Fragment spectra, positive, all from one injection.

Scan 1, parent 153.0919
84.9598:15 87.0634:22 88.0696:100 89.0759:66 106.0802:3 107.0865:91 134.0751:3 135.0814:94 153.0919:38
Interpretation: Losses from the precursor: H2O to 135.0814, CH2O2 to 107.0865, CH2O2 + H2O to 89.0759. Eluted at 117 s.

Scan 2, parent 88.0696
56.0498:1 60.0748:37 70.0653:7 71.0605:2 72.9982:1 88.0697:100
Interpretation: Losses from the precursor: CO to 60.0748. Eluted at 119 s.

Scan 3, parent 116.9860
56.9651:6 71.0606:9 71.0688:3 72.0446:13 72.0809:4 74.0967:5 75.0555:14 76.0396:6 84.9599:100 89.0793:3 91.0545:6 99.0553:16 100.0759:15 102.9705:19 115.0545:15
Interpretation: Likely calcium adduct ion: CaC2H5O3+. Eluted at 116 s.

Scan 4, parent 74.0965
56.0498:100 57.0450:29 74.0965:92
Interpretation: Ion formula probably C4H12N+. Eluted at 118 s.

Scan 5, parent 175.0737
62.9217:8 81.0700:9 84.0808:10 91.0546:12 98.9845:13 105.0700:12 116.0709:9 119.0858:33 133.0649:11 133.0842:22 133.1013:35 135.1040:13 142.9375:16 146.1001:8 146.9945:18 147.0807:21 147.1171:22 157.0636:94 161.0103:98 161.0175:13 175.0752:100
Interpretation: Losses from the precursor: H2O to 157.0636. Small ions: 119.0858 C9H11+, 105.0700 C8H9+, 91.0546 C7H7+, 84.0808 C5H10N+, 81.0700 C6H9+. Eluted at 118 s.

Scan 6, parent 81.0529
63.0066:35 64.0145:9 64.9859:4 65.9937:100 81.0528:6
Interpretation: Ion formula probably C5H6N+. The selected precursor is its M+1 isotope peak. Eluted at 119 s.

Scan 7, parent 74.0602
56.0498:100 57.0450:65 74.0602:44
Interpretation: Ion C3H8NO+, likely [M+H]+ of C3H7NO; structure open. Eluted at 117 s.
Fragment ions: 74.0602: C3H8NO+ precursor; 56.0498: C3H6N+ (H2O lost)

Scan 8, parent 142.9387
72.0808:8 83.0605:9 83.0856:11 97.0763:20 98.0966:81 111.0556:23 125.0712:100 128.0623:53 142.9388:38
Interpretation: Unknown. Eluted at 117 s.

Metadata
MS platform: Q Exactive HF
Setting: river, Luxembourg monitoring
Extract: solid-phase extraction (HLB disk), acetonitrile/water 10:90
Material: river surface water
Method: LC-HRMS Q Exactive HF, positive mode
Project: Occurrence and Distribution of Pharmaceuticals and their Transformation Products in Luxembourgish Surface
